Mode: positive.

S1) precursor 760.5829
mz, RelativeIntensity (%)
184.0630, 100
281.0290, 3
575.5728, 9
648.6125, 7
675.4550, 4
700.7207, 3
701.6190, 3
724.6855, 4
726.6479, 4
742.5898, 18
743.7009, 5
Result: Best ion formula, uncertain: C42H83NO8P+. Retention time: 37.5 min.

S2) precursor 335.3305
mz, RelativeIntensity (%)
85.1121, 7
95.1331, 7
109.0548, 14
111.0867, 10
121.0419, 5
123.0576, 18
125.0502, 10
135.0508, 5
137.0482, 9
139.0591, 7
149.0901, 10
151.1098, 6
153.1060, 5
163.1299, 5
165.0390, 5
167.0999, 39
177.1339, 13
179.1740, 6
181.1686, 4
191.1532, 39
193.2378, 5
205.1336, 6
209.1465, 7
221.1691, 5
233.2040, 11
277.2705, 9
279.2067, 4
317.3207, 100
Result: Best ion formula, uncertain: C23H43O+. Some main peaks are unassigned, so the spectrum may be mixed. Retention time: 37.7 min.

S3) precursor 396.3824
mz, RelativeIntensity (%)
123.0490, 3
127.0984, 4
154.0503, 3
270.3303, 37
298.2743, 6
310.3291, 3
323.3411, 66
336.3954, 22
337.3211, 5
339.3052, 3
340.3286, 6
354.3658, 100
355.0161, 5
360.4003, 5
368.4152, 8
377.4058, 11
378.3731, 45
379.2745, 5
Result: Best ion formula, uncertain: C25H50NO2+. Some main peaks are unassigned, so the spectrum may be mixed. Retention time: 37.4 min.

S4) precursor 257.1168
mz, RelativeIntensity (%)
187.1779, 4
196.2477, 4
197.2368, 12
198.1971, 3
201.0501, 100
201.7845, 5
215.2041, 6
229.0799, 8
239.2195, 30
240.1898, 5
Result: Best ion formula, uncertain: C16H17O3+. This scan alone may not settle the call. Some main peaks are unassigned, so the spectrum may be mixed. Retention time: 37.5 min.

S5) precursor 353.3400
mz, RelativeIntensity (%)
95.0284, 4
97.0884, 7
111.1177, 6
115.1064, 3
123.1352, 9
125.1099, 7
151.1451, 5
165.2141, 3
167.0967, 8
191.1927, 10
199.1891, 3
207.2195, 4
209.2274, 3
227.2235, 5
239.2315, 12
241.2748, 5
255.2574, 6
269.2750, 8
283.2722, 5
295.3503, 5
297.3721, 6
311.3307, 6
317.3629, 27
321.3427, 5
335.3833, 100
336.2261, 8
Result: Composition C23H45O2+; not identified further. This scan alone may not settle the call. Some main peaks are unassigned, so the spectrum may be mixed. Retention time: 37.3 min.

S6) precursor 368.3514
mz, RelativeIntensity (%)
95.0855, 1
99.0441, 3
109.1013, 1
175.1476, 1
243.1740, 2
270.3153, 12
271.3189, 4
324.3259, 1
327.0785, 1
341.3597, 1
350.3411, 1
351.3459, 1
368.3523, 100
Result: Ion C23H46NO2+, likely [M+H]+ of C23H45NO2; structure open. Retention time: 37.2 min.
Candidates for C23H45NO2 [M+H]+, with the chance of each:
CCCCCCCCCCCCCCCCCCNC(=O)CCC(C)=O (in silico) (0.16)
other (0.84)
Peak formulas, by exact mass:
368.3523 = C23H46NO2+ precursor
350.3411 = C23H44NO+
324.3259 = C21H42NO+
270.3153 = C18H40N+
175.1476 = C13H19+
109.1013 = C8H13+
99.0441 = C5H7O2+
95.0855 = C7H11+

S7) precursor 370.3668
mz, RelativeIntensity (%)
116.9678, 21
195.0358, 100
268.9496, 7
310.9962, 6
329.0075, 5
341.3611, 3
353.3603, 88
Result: Composition C23H48NO2+; not identified further. This scan alone may not settle the call. Some main peaks are unassigned, so the spectrum may be mixed. Retention time: 37.7 min.

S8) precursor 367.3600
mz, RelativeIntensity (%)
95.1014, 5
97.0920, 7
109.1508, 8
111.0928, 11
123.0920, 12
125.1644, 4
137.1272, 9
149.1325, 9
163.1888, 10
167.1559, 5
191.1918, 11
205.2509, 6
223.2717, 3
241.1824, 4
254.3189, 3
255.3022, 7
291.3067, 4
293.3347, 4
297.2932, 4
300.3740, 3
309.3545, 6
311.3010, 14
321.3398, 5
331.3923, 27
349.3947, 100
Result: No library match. No confident formula. Fragments with one fitting formula: 149.1325 C11H17+, 123.0920 C7H11N2+. Retention time: 37.7 min.

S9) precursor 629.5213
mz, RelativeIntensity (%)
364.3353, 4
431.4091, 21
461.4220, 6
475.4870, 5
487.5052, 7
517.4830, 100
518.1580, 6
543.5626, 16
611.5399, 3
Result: Likely inorganic or metal-containing ion. This scan alone may not settle the call. Retention time: 37.3 min.

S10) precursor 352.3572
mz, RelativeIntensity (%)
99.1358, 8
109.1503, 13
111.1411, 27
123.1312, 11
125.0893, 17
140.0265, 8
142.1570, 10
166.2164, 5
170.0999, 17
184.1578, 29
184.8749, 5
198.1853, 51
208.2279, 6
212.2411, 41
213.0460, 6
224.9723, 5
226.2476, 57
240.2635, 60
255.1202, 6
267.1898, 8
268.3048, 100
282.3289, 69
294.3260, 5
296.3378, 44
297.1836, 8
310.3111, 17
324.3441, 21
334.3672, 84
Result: Best ion formula, uncertain: C23H46NO+. This ion alone may not settle the call. Some main peaks are unassigned, so the spectrum may be mixed. Retention time: 37.6 min.

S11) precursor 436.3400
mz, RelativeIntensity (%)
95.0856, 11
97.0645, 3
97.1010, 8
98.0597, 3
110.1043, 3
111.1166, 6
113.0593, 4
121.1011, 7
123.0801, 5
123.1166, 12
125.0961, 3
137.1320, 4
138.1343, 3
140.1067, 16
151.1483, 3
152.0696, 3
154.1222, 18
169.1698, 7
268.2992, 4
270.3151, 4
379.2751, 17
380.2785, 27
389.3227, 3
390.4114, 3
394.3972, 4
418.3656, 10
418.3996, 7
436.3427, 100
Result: Best ion formula, uncertain: C26H46NO4+. Retention time: 37.5 min.
Peak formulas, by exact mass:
436.3427 = C26H46NO4+ precursor
380.2785 = C22H38NO4+
270.3151 = C18H40N+
268.2992 = C18H38N+
154.1222 = C9H16NO+
152.0696 = C8H10NO2+
151.1483 = C11H19+
140.1067 = C8H14NO+
137.1320 = C10H17+
125.0961 = C8H13O+
123.1166 = C9H15+
123.0801 = C8H11O+
121.1011 = C9H13+
113.0593 = C6H9O2+
111.1166 = C8H15+
98.0597 = C5H8NO+
97.1010 = C7H13+
97.0645 = C6H9O+
95.0856 = C7H11+

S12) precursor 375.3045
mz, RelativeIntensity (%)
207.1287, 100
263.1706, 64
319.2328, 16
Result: Best ion formula, uncertain: C28H39+. This scan alone may not settle the call. Some main peaks are unassigned, so the spectrum may be mixed. Retention time: 37.3 min.

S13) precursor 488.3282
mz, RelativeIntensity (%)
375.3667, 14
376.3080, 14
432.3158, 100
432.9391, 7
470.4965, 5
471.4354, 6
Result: Best ion formula, uncertain: C29H47NO3P+. Likely class: Benzene and substituted derivatives. This scan alone may not settle the call. Retention time: 37.8 min.

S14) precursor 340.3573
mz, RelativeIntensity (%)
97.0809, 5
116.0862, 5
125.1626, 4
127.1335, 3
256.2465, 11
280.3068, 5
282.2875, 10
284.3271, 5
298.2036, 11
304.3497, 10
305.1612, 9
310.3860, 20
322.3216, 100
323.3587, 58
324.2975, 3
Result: Best ion formula, uncertain: C22H46NO+. This scan alone may not settle the call. Retention time: 37.2 min.

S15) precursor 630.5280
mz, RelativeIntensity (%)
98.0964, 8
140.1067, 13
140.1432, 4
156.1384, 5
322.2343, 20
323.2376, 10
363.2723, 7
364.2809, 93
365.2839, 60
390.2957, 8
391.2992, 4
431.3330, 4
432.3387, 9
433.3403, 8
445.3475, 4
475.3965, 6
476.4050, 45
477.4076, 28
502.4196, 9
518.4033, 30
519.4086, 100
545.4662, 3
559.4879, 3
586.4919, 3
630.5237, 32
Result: Likely inorganic or metal-containing ion. This scan alone may not settle the call. Retention time: 37.9 min.

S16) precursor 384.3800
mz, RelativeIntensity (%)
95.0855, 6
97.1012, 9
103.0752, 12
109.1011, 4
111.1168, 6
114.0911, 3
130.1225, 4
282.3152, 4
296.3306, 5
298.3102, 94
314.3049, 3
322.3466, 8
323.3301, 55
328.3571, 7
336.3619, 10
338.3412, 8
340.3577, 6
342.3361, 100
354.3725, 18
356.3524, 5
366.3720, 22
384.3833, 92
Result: Best ion formula, uncertain: C24H50NO2+. Retention time: 37.4 min.
Peak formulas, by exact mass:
384.3833 = C24H50NO2+ precursor
366.3720 = C24H48NO+
356.3524 = C22H46NO2+
354.3725 = C23H48NO+
342.3361 = C21H44NO2+
340.3577 = C22H46NO+
338.3412 = C22H44NO+
336.3619 = C23H46N+
328.3571 = C21H46NO+
323.3301 = C22H43O+
322.3466 = C22H44N+
298.3102 = C19H40NO+
296.3306 = C20H42N+
130.1225 = C7H16NO+
111.1168 = C8H15+
103.0752 = C5H11O2+
97.1012 = C7H13+
95.0855 = C7H11+

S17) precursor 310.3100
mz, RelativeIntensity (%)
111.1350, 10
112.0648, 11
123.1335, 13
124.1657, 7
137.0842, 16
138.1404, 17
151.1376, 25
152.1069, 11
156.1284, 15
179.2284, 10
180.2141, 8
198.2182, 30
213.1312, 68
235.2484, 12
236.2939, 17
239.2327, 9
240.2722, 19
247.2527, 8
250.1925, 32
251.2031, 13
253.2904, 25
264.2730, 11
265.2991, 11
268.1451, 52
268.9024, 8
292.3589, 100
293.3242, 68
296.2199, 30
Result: Best ion formula, uncertain: C20H40NO+. This scan alone may not settle the call. Retention time: 37.5 min.

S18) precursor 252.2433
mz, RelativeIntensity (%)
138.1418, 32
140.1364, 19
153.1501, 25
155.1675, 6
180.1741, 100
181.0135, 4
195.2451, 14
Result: Ion C15H30N3+, likely [M+H]+ of C15H29N3; structure open. This scan alone may not settle the call. Retention time: 37.7 min.
Peak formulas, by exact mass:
180.1741 = C12H22N+

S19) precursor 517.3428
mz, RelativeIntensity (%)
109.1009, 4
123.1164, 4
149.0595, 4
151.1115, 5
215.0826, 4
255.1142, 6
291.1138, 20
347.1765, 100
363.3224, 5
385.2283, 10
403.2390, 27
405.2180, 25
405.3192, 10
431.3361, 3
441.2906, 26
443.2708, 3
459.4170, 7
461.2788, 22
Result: Best ion formula, uncertain: C31H50O4P+. Retention time: 37.8 min.
Peak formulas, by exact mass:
461.2788 = C27H42O4P+
405.2180 = C23H34O4P+
403.2390 = C24H36O3P+
347.1765 = C20H28O3P+
291.1138 = C16H20O3P+
255.1142 = C13H20O3P+
151.1115 = C10H15O+
123.1164 = C9H15+

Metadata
Species: Homo sapiens
Mass spectrometer: LTQ Orbitrap Velos
Material: primary human airway epithelial cells
Time: 36 h
Method: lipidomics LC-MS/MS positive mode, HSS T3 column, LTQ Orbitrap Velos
Treatment: mock infection
Study: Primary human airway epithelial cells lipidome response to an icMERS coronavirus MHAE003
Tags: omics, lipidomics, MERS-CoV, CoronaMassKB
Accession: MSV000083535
